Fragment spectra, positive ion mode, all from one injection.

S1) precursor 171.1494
(83.0858,11) "C6H11+ (C3H8N2O lost)"
(89.0711,70) "C3H9N2O+ (C6H10 lost)"
(171.1494,100) "C9H19N2O+ (precursor)"
Annotation: Ion C9H19N2O+, likely [M+H]+ of C9H18N2O; structure open. Eluted at 336 s.
Structure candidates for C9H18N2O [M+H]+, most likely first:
- 3-Cyclohexyl-1,1-dimethylurea, CN(C)C(=O)NC1CCCCC1, p=0.14
- 1-Cyclohexyl-3-ethylurea, CCNC(=O)NC1CCCCC1, p=0.05
- not listed, p=0.81

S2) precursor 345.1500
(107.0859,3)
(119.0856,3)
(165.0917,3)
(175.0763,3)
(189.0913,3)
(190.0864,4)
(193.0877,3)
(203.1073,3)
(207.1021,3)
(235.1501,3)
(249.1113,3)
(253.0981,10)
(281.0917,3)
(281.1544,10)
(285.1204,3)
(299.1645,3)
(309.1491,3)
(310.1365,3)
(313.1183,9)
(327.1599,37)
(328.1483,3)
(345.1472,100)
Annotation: Probably not a sample metabolite as such: calcium adduct ion, CaC16H30O3Cl+. Eluted at 335 s.

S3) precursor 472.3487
(81.0702,16) "C6H9+"
(83.0494,100) "C5H7O+"
(85.0650,10) "C5H9O+"
(87.0443,16) "C4H7O2+"
(99.0444,8) "C5H7O2+"
(101.0598,11) "C5H9O2+"
(117.0548,13) "C5H9O3+"
(127.0756,46) "C7H11O2+"
(129.0912,17) "C7H13O2+"
(130.0653,10)
(141.0912,39) "C8H13O2+"
(159.1020,11) "C8H15O3+"
(235.1542,8) "C11H23O5+"
(293.1956,8)
(351.2381,8)
(359.1502,8)
(377.1197,10)
(391.1361,9)
(405.1093,8)
(427.2908,18) "C20H43O9+ (C2H7N lost)"
(437.1426,10)
(447.3473,11)
Annotation: Best ion formula, uncertain: C22H50NO9+. Eluted at 327 s.

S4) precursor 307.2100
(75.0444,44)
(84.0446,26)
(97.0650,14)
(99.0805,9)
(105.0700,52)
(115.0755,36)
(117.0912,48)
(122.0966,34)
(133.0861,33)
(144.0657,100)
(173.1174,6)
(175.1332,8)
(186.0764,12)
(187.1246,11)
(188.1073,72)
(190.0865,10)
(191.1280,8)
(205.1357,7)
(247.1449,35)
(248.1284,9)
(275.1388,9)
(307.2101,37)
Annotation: Fragments with one fitting formula: 173.1174 C9H17O3+, 133.0861 C6H13O3+, 122.0966 C8H12N+, 117.0912 C6H13O2+, 115.0755 C6H11O2+, 105.0700 C8H9+, 99.0805 C6H11O+, 97.0650 C6H9O+, 84.0446 C4H6NO+, 75.0444 C3H7O2+. Eluted at 332 s.

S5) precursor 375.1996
(83.0493,4) "C5H7O+"
(109.0649,4) "C7H9O+"
(123.0808,4) "C8H11O+"
(135.0806,4) "C9H11O+"
(157.1015,4) "C12H13+"
(159.0807,3) "C11H11O+"
(161.0968,4) "C11H13O+"
(171.1493,10)
(173.0480,5)
(197.0965,4) "C14H13O+"
(219.1023,4) "C13H15O3+"
(241.1230,3) "C16H17O2+"
(269.1174,4) "C17H17O3+"
(308.1207,4)
(315.1233,4)
(322.1380,4)
(329.1392,4)
(340.1490,4)
(343.1253,5)
(357.1331,6)
(357.1740,4)
(375.1973,100) "C22H31O3S+ (precursor)"
Annotation: Best ion formula, uncertain: C22H31O3S+. This scan alone may not settle the call. Eluted at 332 s.
Structure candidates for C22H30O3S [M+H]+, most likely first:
- 7 -thiospironolactone, CC12CCC(=O)C=C1CC(S)C1C2CCC2(C)C1CCC21CCC(=O)O1, p=0.32
- not listed, p=0.68

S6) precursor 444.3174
(81.0701,19) "C6H9+"
(83.0494,100) "C5H7O+"
(85.0650,8) "C5H9O+"
(87.0442,27) "C4H7O2+"
(99.0442,12) "C5H7O2+"
(101.0598,19) "C5H9O2+"
(109.0649,7) "C7H9O+"
(111.0806,4) "C7H11O+"
(117.0911,6) "C6H13O2+"
(127.0755,63) "C7H11O2+"
(129.0911,23) "C7H13O2+"
(141.0911,27) "C8H13O2+"
(159.1018,17) "C8H15O3+"
(177.1124,4) "C8H17O4+"
(217.1437,9) "C11H21O4+"
(235.1542,6) "C11H23O5+"
(275.1855,5)
(293.1959,11)
(351.2383,6) "C17H35O7+ (C3H11NO2 lost)"
(427.2906,26) "C20H43O9+ (NH3 lost)"
Annotation: [M+NH4]+ of C20H42O9; a weak lead is CC(O)COCC(COCC(C)O)(COCC(C)O)COCC(C)OCC(C)O or something close to it. Likely class: Organooxygen compounds. Eluted at 328 s.
Structure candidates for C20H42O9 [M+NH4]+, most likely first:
- CC(O)COCC(COCC(C)O)(COCC(C)O)COCC(C)OCC(C)O, p=0.33
- CC(O)COCC(CO)(COCC(C)OCC(C)O)COCC(C)OCC(C)O, p=0.14
- not listed, p=0.53

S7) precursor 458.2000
(83.0494,76) "C5H7O+"
(117.0548,71) "C5H9O3+"
(127.0755,54) "C7H11O2+"
(257.1171,42)
(285.1125,48)
(299.1288,57) "C18H19O4+"
(303.1232,47)
(317.1393,49) "C18H21O5+"
(327.1232,52) "C19H19O5+"
(331.1181,48) "C18H19O6+"
(345.1339,92) "C19H21O6+"
(349.1292,44) "C18H21O7+"
(359.1502,40) "C20H23O6+ (CH9NO4 lost)"
(363.1067,42) "C18H19O8+ (C3H13NO2 lost)"
(363.1451,74) "C19H23O7+ (C2H9NO3 lost)"
(373.1283,47) "C20H21O7+ (CH11NO3 lost)"
(377.1626,65)
(381.1593,41)
(391.1415,90)
(405.1547,77) "C21H25O8+ (2 H2O + NH3 lost)"
(409.1542,62)
(423.1685,100)
Annotation: Ion C21H32NO10+, likely [M+NH4]+ of C21H28O10; structure open. Eluted at 327 s.

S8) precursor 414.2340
(87.0443,38) "C4H7O2+"
(99.0442,100) "C5H7O2+"
(115.0756,6) "C6H11O2+"
(117.0548,96) "C5H9O3+"
(131.0705,20) "C6H11O3+"
(161.0812,9) "C7H13O4+"
(175.0969,5) "C8H15O4+"
(379.1386,6)
(414.2296,9) "C17H36NO10+ (precursor)"
Annotation: [M+NH4]+ of C17H32O10; a weak lead is COC(=O)CCOCCOCCOCCOCCOCCOCC(=O)OC or something close to it. Likely class: Carboxylic acids and derivatives. Eluted at 326 s.
Structure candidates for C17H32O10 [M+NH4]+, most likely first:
- COC(=O)CCOCCOCCOCCOCCOCCOCCC(=O)O, p=0.22
- COC(=O)CCOCCOCCOCCOCCOCCOCC(=O)OC, p=0.10
- not listed, p=0.68

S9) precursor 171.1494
(83.0856,12) "C6H11+ (C3H8N2O lost)"
(89.0709,74) "C3H9N2O+ (C6H10 lost)"
(171.1491,100) "C9H19N2O+ (precursor)"
Annotation: Ion C9H19N2O+, likely [M+H]+ of C9H18N2O; structure open. Eluted at 331 s.
Structure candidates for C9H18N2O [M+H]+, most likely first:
- 2-amino-N-cyclohexylpropanamide, CC(N)C(=O)NC1CCCCC1, p=0.08
- 2-(methylamino)-N-(1-methylcyclopentyl)acetamide, CNCC(=O)NC1(C)CCCC1, p=0.04
- 1-Cyclohexyl-3-ethylurea, CCNC(=O)NC1CCCCC1, p=0.04
- not listed, p=0.84

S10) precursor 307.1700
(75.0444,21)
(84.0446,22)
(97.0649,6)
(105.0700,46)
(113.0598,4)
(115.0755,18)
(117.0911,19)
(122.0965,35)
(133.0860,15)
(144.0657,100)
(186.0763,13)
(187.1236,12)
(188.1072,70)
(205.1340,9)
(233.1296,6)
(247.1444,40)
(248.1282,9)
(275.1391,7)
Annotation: Fragments with one fitting formula: 144.0657 C6H10NO3+, 133.0860 C6H13O3+, 122.0965 C8H12N+, 117.0911 C6H13O2+, 115.0755 C6H11O2+, 105.0700 C8H9+, 97.0649 C6H9O+, 84.0446 C4H6NO+, 75.0444 C3H7O2+. Eluted at 333 s.

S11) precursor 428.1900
(81.0701,14) "C6H9+"
(82.0734,5)
(83.0494,100) "C5H7O+"
(84.0526,30)
(85.0649,8) "C5H9O+"
(87.0442,15) "C4H7O2+"
(99.0441,5) "C5H7O2+"
(101.0598,9) "C5H9O2+"
(109.0649,4) "C7H9O+"
(127.0755,28) "C7H11O2+"
(128.0788,15)
(129.0911,11) "C7H13O2+"
(130.0945,5)
(141.0911,23) "C8H13O2+"
(142.0945,13)
(159.1018,6) "C8H15O3+"
Annotation: Best ion formula, uncertain: C20H30NO9+. This scan alone may not settle the call. Eluted at 324 s.

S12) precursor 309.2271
(99.0806,5) "C6H11O+"
(115.0755,8) "C6H11O2+"
(117.0912,100) "C6H13O2+"
(175.1332,17) "C9H19O3+"
(309.2245,6) "C15H33O6+ (precursor)"
Annotation: [M+H]+ of C15H32O6; a weak lead is PPG (5), CC(O)COC(C)COC(C)COC(C)COC(C)CO or something close to it. Likely class: Organooxygen compounds. Eluted at 325 s.
Structure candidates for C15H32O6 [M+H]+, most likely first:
- PPG (5), CC(O)COC(C)COC(C)COC(C)COC(C)CO, p=0.20
- OCCCOCCCOCCCOCCCOCCCO, p=0.10
- CC(O)COCC(C)OC(C)COCC(C)OC(C)CO, p=0.08
- CC(O)COC(C)COCC(C)OCC(C)OCC(C)O, p=0.05
- CC(O)COCC(C)OCC(C)OCC(C)OCC(C)O (in silico), p=0.03
- not listed, p=0.54

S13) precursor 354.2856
(89.0599,13) "C4H9O2+"
(115.0756,18) "C6H11O2+"
(117.0912,100) "C6H13O2+"
(127.0756,10) "C7H11O2+"
(133.0861,8) "C6H13O3+"
(175.1332,39) "C9H19O3+"
(185.0812,6)
(233.1750,9)
(262.1089,6)
(276.1246,10)
(291.1233,7)
(291.1592,6)
(294.1324,7)
(301.1436,8)
(304.1191,9)
(309.2271,53) "C15H33O6+ (C2H7N lost)"
(319.1173,9)
(319.1546,17)
(322.1296,16)
(336.1472,8)
(337.1282,14)
(337.1661,18)
Annotation: Ion C17H40NO6+, likely [M+NH4]+ of C17H36O6; structure open. This scan alone may not settle the call. Eluted at 329 s.

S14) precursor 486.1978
(111.0442,63) "C6H7O2+"
(127.0393,62) "C6H7O3+"
(169.0507,35) "C8H9O4+"
(187.0607,100) "C8H11O5+"
(285.1126,31)
(299.1280,34)
(313.1071,40)
(331.1181,35)
(341.1014,33) "C19H17O6+"
(345.1339,38) "C19H21O6+"
(359.1122,36) "C19H19O7+"
(373.1258,49)
(377.1198,35)
(391.1358,58)
(401.1198,34)
(405.1565,46) "C21H25O8+ (CH7NO3 lost)"
(419.1299,53)
(423.1672,44) "C21H27O9+ (CH5NO2 lost)"
(433.1402,44)
(437.1422,43)
(447.3478,38)
(451.1526,64)
Annotation: Ion C22H32NO11+, likely [M+NH4]+ of C22H28O11; structure open. This scan alone may not settle the call. Eluted at 332 s.

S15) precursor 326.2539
(99.0805,5) "C6H11O+"
(115.0756,9) "C6H11O2+"
(117.0911,100) "C6H13O2+"
(175.1331,36) "C9H19O3+"
(233.1751,9) "C12H25O4+ (C3H11NO2 lost)"
(309.2271,38) "C15H33O6+ (NH3 lost)"
Annotation: [M+NH4]+ of C15H32O6; a weak lead is PPG (5), CC(O)COC(C)COC(C)COC(C)COC(C)CO or something close to it. Likely class: Organooxygen compounds. Eluted at 329 s.
Structure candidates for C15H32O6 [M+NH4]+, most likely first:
- PPG (5), CC(O)COC(C)COC(C)COC(C)COC(C)CO, p=0.33
- OCCCOCCCOCCCOCCCOCCCO, p=0.22
- CC(O)COCC(C)OCC(C)OCC(C)OCC(C)O (in silico), p=0.06
- CC(O)COC(C)COCC(C)OCC(C)OCC(C)O, p=0.04
- CC(O)COCC(C)OC(C)COCC(C)OC(C)CO, p=0.03
- not listed, p=0.32

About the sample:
Source given for the study: environmental samples
Instrument: Q Exactive
Sample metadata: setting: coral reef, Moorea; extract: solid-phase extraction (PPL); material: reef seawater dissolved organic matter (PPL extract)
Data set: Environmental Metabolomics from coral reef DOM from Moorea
